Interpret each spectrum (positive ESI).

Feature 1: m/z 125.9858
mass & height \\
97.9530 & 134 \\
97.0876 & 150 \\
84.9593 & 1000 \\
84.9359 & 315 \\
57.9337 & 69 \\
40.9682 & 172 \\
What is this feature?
Likely inorganic or metal-containing ion. A better scan would help confirm this. Confidence 0.78. Retention 773 s.

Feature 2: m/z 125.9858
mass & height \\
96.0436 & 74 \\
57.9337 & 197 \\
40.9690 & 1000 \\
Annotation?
Likely inorganic or metal-containing ion. Confidence 0.65. Retention 773 s.

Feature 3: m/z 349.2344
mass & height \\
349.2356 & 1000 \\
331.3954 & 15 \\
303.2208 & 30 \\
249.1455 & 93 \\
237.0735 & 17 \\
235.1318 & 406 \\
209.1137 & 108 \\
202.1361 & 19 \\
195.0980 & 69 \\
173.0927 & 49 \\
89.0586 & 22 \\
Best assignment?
Ion formula probably C19H34NaO4+. Another ion of the same compound would help confirm this. Retention 774 s.

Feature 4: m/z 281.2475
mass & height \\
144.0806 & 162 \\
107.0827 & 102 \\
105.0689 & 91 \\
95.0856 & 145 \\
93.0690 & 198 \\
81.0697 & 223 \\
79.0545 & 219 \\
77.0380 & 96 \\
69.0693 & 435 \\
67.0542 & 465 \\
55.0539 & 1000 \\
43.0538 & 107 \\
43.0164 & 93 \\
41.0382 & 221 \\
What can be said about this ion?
A weak lead: FA 18:2, C18H32O2, [M+H]+. Confidence 0.53. Retention 776 s.
Peaks: m/z 41.0382 C3H5+; m/z 43.0538 C3H7+; m/z 55.0539 C4H7+; m/z 67.0542 C5H7+; m/z 69.0693 C5H9+; m/z 77.0380 C6H5+; m/z 79.0545 C6H7+; m/z 81.0697 C6H9+; m/z 93.0690 C7H9+; m/z 95.0856 C7H11+; m/z 105.0689 C8H9+

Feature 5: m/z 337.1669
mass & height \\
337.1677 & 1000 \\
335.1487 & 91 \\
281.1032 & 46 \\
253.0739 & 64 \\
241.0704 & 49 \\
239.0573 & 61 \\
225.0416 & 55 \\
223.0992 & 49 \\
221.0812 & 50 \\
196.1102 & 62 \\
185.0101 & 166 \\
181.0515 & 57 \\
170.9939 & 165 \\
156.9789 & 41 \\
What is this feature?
Precursor loses C4H8 to 281.1032. Retention 776 s.

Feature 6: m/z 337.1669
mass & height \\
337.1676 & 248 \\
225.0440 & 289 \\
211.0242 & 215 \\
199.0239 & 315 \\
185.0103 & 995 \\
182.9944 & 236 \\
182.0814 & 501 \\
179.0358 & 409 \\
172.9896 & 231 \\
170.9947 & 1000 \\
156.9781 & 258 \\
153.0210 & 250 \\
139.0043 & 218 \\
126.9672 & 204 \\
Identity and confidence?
No annotation. Retention 776 s.

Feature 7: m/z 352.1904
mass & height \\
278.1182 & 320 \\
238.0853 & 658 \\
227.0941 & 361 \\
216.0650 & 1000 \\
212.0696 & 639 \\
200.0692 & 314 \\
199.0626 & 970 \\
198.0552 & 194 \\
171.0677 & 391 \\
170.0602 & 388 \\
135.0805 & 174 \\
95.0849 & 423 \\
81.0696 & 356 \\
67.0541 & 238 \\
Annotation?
Ion formula probably C22H26NO3+. Confidence 0.81. Retention 776 s.
Peaks: m/z 67.0541 C5H7+; m/z 81.0696 C6H9+; m/z 95.0849 C7H11+; m/z 135.0805 C9H11O+; m/z 170.0602 C11H8NO+; m/z 171.0677 C11H9NO+•; m/z 198.0552 C12H8NO2+; m/z 199.0626 C12H9NO2+•; m/z 200.0692 C12H10NO2+; m/z 212.0696 C13H10NO2+; m/z 216.0650 C12H10NO3+; m/z 227.0941 C14H13NO2+•; m/z 238.0853 C15H12NO2+; m/z 278.1182 C18H16NO2+ loss of C4H10O

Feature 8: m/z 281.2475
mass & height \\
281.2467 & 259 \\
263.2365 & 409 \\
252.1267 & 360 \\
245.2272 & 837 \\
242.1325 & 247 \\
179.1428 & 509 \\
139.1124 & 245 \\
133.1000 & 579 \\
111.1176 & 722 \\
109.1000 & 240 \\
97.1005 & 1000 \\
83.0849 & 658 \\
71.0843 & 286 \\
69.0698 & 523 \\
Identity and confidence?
Composition C18H33O2+; not identified further. A better scan would help confirm this. Confidence 0.98. Retention 777 s.
Peaks: m/z 69.0698 C5H9+; m/z 83.0849 C6H11+; m/z 97.1005 C7H13+; m/z 109.1000 C8H13+; m/z 133.1000 C10H13+; m/z 179.1428 C12H19O+; m/z 263.2365 C18H31O+ loss of H2O; m/z 281.2467 C18H33O2+ precursor

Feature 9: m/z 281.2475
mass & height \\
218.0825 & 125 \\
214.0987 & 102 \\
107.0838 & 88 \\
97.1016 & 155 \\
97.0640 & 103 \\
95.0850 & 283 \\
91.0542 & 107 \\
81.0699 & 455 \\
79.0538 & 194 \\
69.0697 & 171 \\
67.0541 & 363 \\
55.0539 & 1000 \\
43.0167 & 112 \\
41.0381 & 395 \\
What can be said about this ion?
A weak lead: FA 18:2, C18H32O2, [M+H]+. Confidence 0.52. Retention 777 s.
Peaks: m/z 41.0381 C3H5+; m/z 55.0539 C4H7+; m/z 67.0541 C5H7+; m/z 69.0697 C5H9+; m/z 79.0538 C6H7+; m/z 81.0699 C6H9+; m/z 91.0542 C7H7+; m/z 95.0850 C7H11+; m/z 97.0640 C6H9O+; m/z 97.1016 C7H13+

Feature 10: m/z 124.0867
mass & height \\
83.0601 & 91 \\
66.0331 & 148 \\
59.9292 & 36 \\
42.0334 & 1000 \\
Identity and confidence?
C6H10N3+; most likely C6H9N3 as [M+H]+. No structure assigned. Confidence 0.85. Retention 778 s.
Structure candidates for C6H9N3 [M+H]+, most likely first: 2,4,6-trimethyl-1,3,5-triazine, Cc1nc(C)nc(C)n1 0.31; none of these 0.69
Peaks: m/z 42.0334 C2H4N+ loss of C4H6N2; m/z 66.0331 C4H4N+ loss of C2H6N2; m/z 83.0601 C4H7N2+ loss of C2H3N

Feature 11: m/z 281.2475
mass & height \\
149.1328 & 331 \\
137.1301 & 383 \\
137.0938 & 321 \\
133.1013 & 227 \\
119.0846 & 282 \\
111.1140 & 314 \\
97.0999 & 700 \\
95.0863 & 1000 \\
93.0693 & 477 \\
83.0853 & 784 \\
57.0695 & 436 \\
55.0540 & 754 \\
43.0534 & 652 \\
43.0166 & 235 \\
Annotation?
Composition C18H33O2+; not identified further. Confidence 0.99. Retention 779 s.
Peaks: m/z 43.0534 C3H7+; m/z 55.0540 C4H7+; m/z 57.0695 C4H9+; m/z 83.0853 C6H11+; m/z 93.0693 C7H9+; m/z 119.0846 C9H11+; m/z 133.1013 C10H13+; m/z 149.1328 C11H17+

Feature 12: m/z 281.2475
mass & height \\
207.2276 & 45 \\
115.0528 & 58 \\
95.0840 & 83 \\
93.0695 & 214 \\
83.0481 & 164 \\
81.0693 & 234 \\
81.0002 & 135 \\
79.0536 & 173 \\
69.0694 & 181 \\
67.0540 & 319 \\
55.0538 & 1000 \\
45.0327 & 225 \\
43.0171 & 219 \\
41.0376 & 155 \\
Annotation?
A weak lead: FA 18:2, C18H32O2, [M+H]+. Confidence 0.51. Retention 779 s.
Peaks: m/z 41.0376 C3H5+; m/z 43.0171 C2H3O+; m/z 45.0327 C2H5O+; m/z 55.0538 C4H7+; m/z 67.0540 C5H7+; m/z 69.0694 C5H9+; m/z 79.0536 C6H7+; m/z 81.0693 C6H9+; m/z 83.0481 C5H7O+; m/z 93.0695 C7H9+

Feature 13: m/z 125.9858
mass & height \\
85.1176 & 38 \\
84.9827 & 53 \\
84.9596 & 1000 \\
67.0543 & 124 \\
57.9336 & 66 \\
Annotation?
Likely inorganic or metal-containing ion. Confidence 0.65. Retention 780 s.

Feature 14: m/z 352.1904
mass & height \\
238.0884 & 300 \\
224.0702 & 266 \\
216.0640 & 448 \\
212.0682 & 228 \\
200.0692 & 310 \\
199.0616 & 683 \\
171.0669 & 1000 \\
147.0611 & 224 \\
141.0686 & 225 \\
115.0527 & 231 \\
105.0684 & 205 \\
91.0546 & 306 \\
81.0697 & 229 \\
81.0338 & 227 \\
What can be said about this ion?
Ion formula probably C22H26NO3+. Confidence 0.55. Retention 782 s.
Peaks: m/z 81.0338 C5H5O+; m/z 81.0697 C6H9+; m/z 91.0546 C7H7+; m/z 141.0686 C11H9+; m/z 171.0669 C11H9NO+•; m/z 199.0616 C12H9NO2+•; m/z 200.0692 C12H10NO2+; m/z 216.0640 C12H10NO3+; m/z 224.0702 C14H10NO2+

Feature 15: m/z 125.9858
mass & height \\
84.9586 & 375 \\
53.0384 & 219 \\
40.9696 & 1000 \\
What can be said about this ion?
Likely inorganic or metal-containing ion. Confidence 0.80. Retention 784 s.

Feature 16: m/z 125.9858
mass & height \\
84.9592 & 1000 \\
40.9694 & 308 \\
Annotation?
Likely inorganic or metal-containing ion. Confidence 0.65. Retention 787 s.

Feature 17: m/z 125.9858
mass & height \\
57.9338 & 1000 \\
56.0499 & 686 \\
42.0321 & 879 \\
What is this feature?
Likely inorganic or metal-containing ion. A better scan would help confirm this. Confidence 0.78. Retention 787 s.

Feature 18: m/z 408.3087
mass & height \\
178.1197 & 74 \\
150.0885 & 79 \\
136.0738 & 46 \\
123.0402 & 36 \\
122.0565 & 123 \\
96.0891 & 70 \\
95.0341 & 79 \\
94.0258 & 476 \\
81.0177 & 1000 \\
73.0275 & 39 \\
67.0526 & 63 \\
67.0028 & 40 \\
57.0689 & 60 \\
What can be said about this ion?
Low-mass fragments fit 57.0689 C4H9+. Formula candidates: C24H42NO4+ 0.41. Retention 791 s.

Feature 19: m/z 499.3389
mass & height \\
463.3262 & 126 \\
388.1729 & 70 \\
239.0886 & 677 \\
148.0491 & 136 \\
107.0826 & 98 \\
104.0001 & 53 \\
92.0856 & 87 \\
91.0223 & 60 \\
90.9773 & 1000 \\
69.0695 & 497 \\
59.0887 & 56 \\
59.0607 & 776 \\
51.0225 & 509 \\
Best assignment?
Ion formula probably C31H47O5+. A better scan would help confirm this. Some main peaks are unassigned, so the spectrum may be mixed. Retention 791 s.

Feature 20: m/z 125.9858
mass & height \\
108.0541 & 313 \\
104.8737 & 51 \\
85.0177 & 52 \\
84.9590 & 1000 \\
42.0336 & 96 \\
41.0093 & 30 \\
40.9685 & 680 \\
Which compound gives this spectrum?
Likely inorganic or metal-containing ion. A better scan would help confirm this. Confidence 0.78. Retention 791 s.

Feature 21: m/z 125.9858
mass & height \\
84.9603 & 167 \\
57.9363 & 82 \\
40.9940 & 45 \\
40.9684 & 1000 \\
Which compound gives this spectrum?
Likely inorganic or metal-containing ion. Confidence 0.80. Retention 791 s.

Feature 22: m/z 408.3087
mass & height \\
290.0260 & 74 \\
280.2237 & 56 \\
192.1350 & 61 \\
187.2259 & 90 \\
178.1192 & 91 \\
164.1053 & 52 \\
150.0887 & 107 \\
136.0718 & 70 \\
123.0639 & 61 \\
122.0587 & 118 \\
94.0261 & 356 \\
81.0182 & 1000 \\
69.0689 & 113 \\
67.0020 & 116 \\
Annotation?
Low-mass fragments fit 69.0689 C5H9+. Formula candidates: C24H42NO4+ 0.31. Retention 793 s.

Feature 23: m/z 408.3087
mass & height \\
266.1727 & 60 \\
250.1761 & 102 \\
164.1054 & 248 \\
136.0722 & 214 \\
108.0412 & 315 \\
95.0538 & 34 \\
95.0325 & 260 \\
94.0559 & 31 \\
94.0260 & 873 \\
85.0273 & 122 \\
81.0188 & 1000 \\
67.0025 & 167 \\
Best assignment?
Low-mass fragments fit 85.0273 C4H5O2+. Formula candidates: C24H42NO4+ 0.30. Retention 794 s.

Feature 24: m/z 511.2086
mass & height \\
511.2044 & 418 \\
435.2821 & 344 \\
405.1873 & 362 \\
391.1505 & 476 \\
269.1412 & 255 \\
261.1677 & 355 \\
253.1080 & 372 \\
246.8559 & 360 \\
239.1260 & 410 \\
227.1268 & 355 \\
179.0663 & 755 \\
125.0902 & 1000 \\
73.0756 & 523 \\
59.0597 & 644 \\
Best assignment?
Low-mass fragments fit 73.0756 C3H9N2+, 59.0597 C2H7N2+. Retention 795 s.

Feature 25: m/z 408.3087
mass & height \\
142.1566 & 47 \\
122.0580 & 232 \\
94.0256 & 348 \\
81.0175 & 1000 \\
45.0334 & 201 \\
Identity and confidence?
Low-mass fragments fit 45.0334 C2H5O+. Formula candidates: C24H42NO4+ 0.24. Retention 799 s.

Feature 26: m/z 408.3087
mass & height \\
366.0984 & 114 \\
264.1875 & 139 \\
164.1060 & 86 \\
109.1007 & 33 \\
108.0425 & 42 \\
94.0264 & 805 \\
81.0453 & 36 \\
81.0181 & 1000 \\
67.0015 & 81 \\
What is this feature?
Formula candidates: C24H42NO4+ 0.33. Retention 800 s.

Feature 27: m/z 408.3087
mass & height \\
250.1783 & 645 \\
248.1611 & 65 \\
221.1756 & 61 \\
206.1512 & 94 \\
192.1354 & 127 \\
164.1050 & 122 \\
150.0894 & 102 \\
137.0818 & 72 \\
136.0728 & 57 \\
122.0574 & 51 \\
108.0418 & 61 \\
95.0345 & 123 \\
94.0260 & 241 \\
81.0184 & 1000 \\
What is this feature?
Low-mass fragments fit 137.0818 C6H9N4+, 95.0345 C3H3N4+. Formula candidates: C24H42NO4+ 0.18. Retention 801 s.

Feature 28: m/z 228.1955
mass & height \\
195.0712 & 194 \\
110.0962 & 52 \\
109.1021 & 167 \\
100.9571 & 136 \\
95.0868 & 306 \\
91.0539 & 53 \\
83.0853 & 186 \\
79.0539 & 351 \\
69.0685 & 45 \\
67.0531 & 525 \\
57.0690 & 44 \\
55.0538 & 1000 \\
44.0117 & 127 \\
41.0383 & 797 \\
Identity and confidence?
Composition C13H26NO2+; not identified further. A better scan would help confirm this. Confidence 0.98. Retention 802 s.
Peaks: m/z 41.0383 C3H5+; m/z 55.0538 C4H7+; m/z 57.0690 C4H9+; m/z 67.0531 C5H7+; m/z 79.0539 C6H7+; m/z 83.0853 C6H11+; m/z 91.0539 C7H7+; m/z 110.0962 C7H12N+

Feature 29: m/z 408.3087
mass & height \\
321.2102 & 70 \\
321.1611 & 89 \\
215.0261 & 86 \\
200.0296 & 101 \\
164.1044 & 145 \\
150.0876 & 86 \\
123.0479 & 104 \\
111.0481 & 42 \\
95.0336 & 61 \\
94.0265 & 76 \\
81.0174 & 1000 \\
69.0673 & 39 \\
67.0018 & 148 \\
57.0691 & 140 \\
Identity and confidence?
Low-mass fragments fit 57.0691 C4H9+. Formula candidates: C24H42NO4+ 0.29. Retention 804 s.

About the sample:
Organism: Aspergillus section Flavi
Acquired on: Agilent Quadrupole Time-of-Flight LC/MS
Extract: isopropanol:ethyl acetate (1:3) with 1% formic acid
Medium: Czapek yeast agar (CYA)
Time: 7 days
Material: agar culture plugs
Study: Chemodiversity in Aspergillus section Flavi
